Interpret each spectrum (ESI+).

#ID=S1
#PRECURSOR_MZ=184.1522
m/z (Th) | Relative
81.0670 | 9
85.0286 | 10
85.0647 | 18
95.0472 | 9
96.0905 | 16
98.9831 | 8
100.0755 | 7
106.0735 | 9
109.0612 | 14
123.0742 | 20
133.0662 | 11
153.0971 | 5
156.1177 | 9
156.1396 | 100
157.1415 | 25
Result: Reads as inorganic or metal-containing ion. This scan alone may not settle the call. It comes off at 2.8 min.

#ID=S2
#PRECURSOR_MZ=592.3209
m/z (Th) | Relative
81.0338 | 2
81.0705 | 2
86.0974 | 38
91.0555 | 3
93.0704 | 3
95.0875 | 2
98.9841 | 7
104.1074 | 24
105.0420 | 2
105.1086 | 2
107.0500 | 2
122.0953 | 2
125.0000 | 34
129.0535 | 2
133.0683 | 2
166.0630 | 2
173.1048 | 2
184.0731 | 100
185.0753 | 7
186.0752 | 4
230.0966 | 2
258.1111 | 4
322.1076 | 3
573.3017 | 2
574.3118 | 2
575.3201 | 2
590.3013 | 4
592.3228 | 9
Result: [M+H]+ of C28H50NO10P; a weak lead is 2-(prostaglandin H2)-glycero-3-phosphocholine, CCCCCC(O)C=CC1C2CC(OO2)C1CC=CCCCC(=O)OC(CO)COP(=O)([O-])OCC[N+](C)(C)C or something close to it. It comes off at 2.8 min.
Structure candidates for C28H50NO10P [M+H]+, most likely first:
  2-(prostaglandin H2)-glycero-3-phosphocholine, CCCCCC(O)C=CC1C2CC(OO2)C1CC=CCCCC(=O)OC(CO)COP(=O)([O-])OCC[N+](C)(C)C, p=16%
  2-(prostaglandin E2)-glycero-3-phosphocholine, CCCCCC(O)C=CC1C(O)CC(=O)C1CC=CCCCC(=O)OC(CO)COP(=O)([O-])OCC[N+](C)(C)C, p=12%
  something else, p=72%
Annotated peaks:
  86.0974: C5H12N+
  98.9841: H4O4P+
  104.1074: C5H14NO+
  125.0000: C2H6O4P+
  184.0731: C5H15NO4P+
  592.3228: precursor

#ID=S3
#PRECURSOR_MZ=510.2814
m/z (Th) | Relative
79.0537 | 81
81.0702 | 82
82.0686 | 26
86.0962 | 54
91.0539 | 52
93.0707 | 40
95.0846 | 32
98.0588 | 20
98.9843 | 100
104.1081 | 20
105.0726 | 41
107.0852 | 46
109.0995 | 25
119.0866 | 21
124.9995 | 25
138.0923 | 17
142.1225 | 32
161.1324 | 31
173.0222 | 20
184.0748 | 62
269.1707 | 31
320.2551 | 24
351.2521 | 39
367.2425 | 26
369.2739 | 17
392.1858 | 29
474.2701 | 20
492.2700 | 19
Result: Mass differences fit H2O to 492.2700. Low-mass fragments fit 104.1081 C5H14NO+, 93.0707 C7H9+, 86.0962 C5H12N+, 81.0702 C6H9+. Candidate ion formulas, none certain: C28H41NNaO6+, score 0.23. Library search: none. It comes off at 2.9 min.

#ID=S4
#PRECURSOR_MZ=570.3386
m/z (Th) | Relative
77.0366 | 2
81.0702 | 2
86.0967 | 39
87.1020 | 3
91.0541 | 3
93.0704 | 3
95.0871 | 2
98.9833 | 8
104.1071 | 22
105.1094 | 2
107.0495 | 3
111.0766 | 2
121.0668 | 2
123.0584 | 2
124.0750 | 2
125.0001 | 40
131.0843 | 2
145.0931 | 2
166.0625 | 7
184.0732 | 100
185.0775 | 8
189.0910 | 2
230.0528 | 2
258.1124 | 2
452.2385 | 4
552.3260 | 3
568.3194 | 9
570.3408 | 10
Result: Low-mass fragments fit 104.1071 C5H14NO+, 86.0967 C5H12N+. Candidate ion formulas, none certain: C31H49NNaO7+, score 0.19. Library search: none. It comes off at 2.8 min.

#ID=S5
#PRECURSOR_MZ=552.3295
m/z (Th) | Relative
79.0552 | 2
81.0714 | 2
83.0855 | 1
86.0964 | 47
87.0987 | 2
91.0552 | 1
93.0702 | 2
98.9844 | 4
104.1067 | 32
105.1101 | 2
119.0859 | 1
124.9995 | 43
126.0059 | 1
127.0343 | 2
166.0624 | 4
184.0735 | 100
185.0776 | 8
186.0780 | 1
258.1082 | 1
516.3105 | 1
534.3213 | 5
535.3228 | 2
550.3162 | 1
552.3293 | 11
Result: A weak lead: PC 18:1;O, C26H50NO9P, [M+H]+. It comes off at 2.8 min.
Annotated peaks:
  86.0964: C5H12N+
  98.9844: H4O4P+
  104.1067: C5H14NO+
  124.9995: C2H6O4P+
  166.0624: C5H13NO3P+
  184.0735: C5H15NO4P+
  534.3213: C26H49NO8P+ (H2O lost)
  552.3293: precursor

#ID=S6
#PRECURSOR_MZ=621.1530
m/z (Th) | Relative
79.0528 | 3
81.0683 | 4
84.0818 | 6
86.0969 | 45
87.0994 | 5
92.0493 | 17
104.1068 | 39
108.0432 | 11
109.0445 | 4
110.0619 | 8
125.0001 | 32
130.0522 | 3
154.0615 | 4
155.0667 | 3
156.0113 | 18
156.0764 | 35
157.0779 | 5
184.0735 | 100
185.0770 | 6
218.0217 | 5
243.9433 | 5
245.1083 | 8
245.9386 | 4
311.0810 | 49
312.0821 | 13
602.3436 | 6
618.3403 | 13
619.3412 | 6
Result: Low-mass fragments fit 104.1068 C5H14NO+, 86.0969 C5H12N+, 84.0818 C5H10N+. Formula: undetermined. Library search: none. It comes off at 2.7 min.

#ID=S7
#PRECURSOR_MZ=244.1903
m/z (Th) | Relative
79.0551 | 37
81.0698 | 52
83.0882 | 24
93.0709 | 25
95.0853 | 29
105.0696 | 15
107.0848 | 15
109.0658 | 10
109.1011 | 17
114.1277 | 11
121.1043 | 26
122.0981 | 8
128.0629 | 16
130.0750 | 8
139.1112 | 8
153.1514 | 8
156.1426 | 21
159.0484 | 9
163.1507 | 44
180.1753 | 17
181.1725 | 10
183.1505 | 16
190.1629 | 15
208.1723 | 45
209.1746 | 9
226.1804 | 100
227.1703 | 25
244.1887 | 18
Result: Ion C13H26NO3+, likely [M+H]+ of C13H25NO3; structure open. It comes off at 2.8 min.
Annotated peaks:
  79.0551: C6H7+
  81.0698: C6H9+
  93.0709: C7H9+
  95.0853: C7H11+
  105.0696: C8H9+
  107.0848: C8H11+
  109.0658: C7H9O+
  109.1011: C8H13+
  114.1277: C7H16N+
  122.0981: C8H12N+
  139.1112: C9H15O+
  180.1753: C12H22N+ (CH2O2 + H2O lost)
  226.1804: C13H24NO2+ (H2O lost)
  244.1887: precursor

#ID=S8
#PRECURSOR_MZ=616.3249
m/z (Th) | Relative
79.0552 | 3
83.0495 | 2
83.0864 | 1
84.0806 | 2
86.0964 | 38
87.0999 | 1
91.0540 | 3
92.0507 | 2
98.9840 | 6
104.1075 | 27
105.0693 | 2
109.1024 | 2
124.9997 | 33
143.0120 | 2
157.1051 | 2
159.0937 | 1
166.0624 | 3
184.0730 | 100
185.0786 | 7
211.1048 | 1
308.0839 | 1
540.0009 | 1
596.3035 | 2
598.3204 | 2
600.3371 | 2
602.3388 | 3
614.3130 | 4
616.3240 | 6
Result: A weak lead: LPC 22:6;O3, C30H50NO10P, [M+H]+. It comes off at 2.8 min.
Annotated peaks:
  86.0964: C5H12N+
  98.9840: H4O4P+
  104.1075: C5H14NO+
  124.9997: C2H6O4P+
  184.0730: C5H15NO4P+
  616.3240: precursor

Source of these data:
Sample origin: Mus musculus
Instrument: maXis
Material: heart tissue
Health: uninfected control
Project: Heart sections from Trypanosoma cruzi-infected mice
